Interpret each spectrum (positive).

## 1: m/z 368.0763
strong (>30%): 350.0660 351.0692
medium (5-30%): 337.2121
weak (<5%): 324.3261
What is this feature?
Precursor loses H2O to 350.0660. Ranked ion formulas (unconfirmed): C14H19KNO8+, score 0.24. Elutes at 69.4 min.

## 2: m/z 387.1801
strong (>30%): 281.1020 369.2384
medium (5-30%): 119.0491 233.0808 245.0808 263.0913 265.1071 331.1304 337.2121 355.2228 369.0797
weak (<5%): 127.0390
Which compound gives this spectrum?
Best ion formula, uncertain: C22H27O6+. The call may need more than this one scan. Some main peaks are unassigned, so the spectrum may be mixed. Elutes at 71.9 min.

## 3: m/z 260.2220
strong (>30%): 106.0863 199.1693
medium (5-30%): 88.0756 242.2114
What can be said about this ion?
Precursor loses H2O to 242.2114. Assigned ions: 199.1693 C12H23O2+, 106.0863 C4H12NO2+. [M+H]+ of C14H29NO3; a weak lead is N,N-bis(2-hydroxyethyl)decanamide, CCCCCCCCCC(=O)N(CCO)CCO or something close to it. Class: Fatty Acyls. Elutes at 67.9 min.
Possible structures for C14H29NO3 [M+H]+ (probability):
  N,N-bis(2-hydroxyethyl)decanamide, CCCCCCCCCC(=O)N(CCO)CCO (0.45)
  none of these (0.55)

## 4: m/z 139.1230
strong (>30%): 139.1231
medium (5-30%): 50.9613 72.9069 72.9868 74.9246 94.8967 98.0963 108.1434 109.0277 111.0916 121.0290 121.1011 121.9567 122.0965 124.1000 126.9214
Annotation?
Precursor loses NH3 to 122.0965, C2H4 to 111.0916. Main product ions: 122.0965 C8H12N+, 111.0916 C6H11N2+, 98.0963 C6H12N+. Best ion formula, uncertain: C8H15N2+. Elutes at 66.0 min.

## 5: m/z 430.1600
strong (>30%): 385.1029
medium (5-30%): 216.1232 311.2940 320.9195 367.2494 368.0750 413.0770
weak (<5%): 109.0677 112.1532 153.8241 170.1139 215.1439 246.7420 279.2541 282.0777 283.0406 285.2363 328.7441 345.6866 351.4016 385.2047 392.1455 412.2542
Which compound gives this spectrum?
Precursor loses C2H7N to 385.1029. Peaks explained: 385.1029 C19H17N2O7+, 216.1232 C10H18NO4+. Best ion formula, uncertain: C21H24N3O7+. Elutes at 71.1 min.
Possible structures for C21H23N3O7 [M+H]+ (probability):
  Amicycline, CN(C)C1C(=O)C(C(N)=O)=C(O)C2(O)C(=O)C3=C(O)c4c(ccc(N)c4O)CC3CC12 (0.20)
  none of these (0.80)

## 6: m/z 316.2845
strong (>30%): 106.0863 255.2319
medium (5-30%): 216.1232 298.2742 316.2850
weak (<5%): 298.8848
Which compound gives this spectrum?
Precursor loses H2O to 298.2742. Main product ions: 298.2742 C18H36NO2+, 255.2319 C16H31O2+, 106.0863 C4H12NO2+. [M+H]+ of C18H37NO3; a weak lead is N,N-bis(2-hydroxyethyl)tetradecanamide, CCCCCCCCCCCCCC(=O)N(CCO)CCO or something close to it. Class: Fatty Acyls. Elutes at 68.2 min.
Possible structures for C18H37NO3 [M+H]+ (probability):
  N,N-bis(2-hydroxyethyl)tetradecanamide, CCCCCCCCCCCCCC(=O)N(CCO)CCO (0.42)
  none of these (0.58)

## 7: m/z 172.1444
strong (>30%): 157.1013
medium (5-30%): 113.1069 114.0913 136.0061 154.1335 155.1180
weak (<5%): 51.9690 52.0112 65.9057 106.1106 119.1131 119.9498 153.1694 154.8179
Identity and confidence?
Precursor loses NH3 to 155.1180. Best ion formula, uncertain: C8H18N3O+. The call may need more than this one scan. Some main peaks are unassigned, so the spectrum may be mixed. Elutes at 64.0 min.

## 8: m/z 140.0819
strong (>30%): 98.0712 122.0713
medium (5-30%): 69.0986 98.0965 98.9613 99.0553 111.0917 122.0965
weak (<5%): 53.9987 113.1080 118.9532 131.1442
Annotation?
Precursor loses H2O to 122.0713, C2H2O to 98.0712. Ranked ion formulas (unconfirmed): C6H10N3O+, score 0.62. Top candidate: [M+H]+ of C6H9N3O. Under C6H10N3O+: main product ions: 122.0713 C6H8N3+, 99.0553 C4H7N2O+, 98.0712 C4H8N3+. Elutes at 66.7 min.

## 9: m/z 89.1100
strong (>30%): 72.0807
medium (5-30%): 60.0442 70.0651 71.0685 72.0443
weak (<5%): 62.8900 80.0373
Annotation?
Unassigned. Elutes at 63.8 min.

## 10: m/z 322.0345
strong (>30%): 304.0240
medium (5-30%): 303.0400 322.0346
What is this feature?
Precursor loses H2O to 304.0240. Ranked ion formulas (unconfirmed): C12H13NNaO6S+, score 0.09. Elutes at 74.8 min.

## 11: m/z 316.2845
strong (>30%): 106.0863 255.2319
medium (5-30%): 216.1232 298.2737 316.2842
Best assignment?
Precursor loses H2O to 298.2737. Fragments: 298.2737 C18H36NO2+, 255.2319 C16H31O2+, 106.0863 C4H12NO2+. [M+H]+ of C18H37NO3; a weak lead is N,N-bis(2-hydroxyethyl)tetradecanamide, CCCCCCCCCCCCCC(=O)N(CCO)CCO or something close to it. Class: Fatty Acyls. Elutes at 69.0 min.
Possible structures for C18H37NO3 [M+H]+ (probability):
  N,N-bis(2-hydroxyethyl)tetradecanamide, CCCCCCCCCCCCCC(=O)N(CCO)CCO (0.43)
  none of these (0.57)

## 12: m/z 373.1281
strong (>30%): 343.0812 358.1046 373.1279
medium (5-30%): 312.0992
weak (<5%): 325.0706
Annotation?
Fragments: 343.0812 C18H15O7+, 325.0706 C18H13O6+. Likely formula C20H20O7 ([M+H]+, ion C20H21O7+). Class: Flavonoids. Elutes at 73.5 min.
Possible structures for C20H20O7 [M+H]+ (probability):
  Quercetin Pentamethyl Ether, COc1cc(OC)c2c(=O)c(OC)c(-c3ccc(OC)c(OC)c3)oc2c1 (0.26)
  Tangeritin, COc1ccc(-c2cc(=O)c3c(OC)c(OC)c(OC)c(OC)c3o2)cc1 (0.04)
  3,4',5,6,7-Pentamethoxyflavone, COc1ccc(-c2oc3cc(OC)c(OC)c(OC)c3c(=O)c2OC)cc1 (0.04)
  Auranetin, COc1ccc(-c2oc3c(OC)c(OC)c(OC)cc3c(=O)c2OC)cc1 (0.03)
  none of these (0.63)

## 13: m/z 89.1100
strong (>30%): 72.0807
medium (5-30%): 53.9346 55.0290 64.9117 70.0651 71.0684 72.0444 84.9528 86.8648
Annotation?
No annotation. Elutes at 69.4 min.

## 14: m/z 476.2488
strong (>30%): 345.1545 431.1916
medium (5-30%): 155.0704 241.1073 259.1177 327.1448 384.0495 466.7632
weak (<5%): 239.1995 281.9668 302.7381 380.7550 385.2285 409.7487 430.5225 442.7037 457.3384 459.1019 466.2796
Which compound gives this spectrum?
Precursor loses C2H7N to 431.1916. Ranked ion formulas (unconfirmed): C22H38NO10+, score 0.39. Elutes at 74.9 min.

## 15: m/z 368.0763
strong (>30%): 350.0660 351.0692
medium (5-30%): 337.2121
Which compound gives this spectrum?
Precursor loses H2O to 350.0660. Ranked ion formulas (unconfirmed): C14H19KNO8+, score 0.09. Elutes at 63.6 min.

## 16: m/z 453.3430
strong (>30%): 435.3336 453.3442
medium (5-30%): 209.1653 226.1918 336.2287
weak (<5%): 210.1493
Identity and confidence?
Precursor loses H2O to 435.3336. Main product ions: 435.3336 C24H43N4O3+, 336.2287 C18H30N3O3+, 226.1918 C12H24N3O+, 209.1653 C12H21N2O+. Tentatively O=C1CCCCC(=O)NCCCCCCNC(=O)CCCCC(=O)NCCCCCCN1 (C24H44N4O4, [M+H]+). Class: Lactams. Elutes at 74.2 min.
Possible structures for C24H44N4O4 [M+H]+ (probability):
  O=C1CCCCC(=O)NCCCCCCNC(=O)CCCCC(=O)NCCCCCCN1 (0.64)
  O=C1CCCCCNC(=O)CCCCCNC(=O)CCCCCNC(=O)CCCCCN1 (0.08)
  none of these (0.28)

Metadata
Source given for the study: environmental samples
Instrument: LTQ Orbitrap Velos Pro
Study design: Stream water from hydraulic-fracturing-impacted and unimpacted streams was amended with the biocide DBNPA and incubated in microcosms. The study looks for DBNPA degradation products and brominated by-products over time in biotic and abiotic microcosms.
Time: day 28
Material: stream water
Microcosm type: biotic
Setting: Alex Branch stream
Health: hydraulic fracturing impacted
Treatment: DBNPA biocide
Dataset: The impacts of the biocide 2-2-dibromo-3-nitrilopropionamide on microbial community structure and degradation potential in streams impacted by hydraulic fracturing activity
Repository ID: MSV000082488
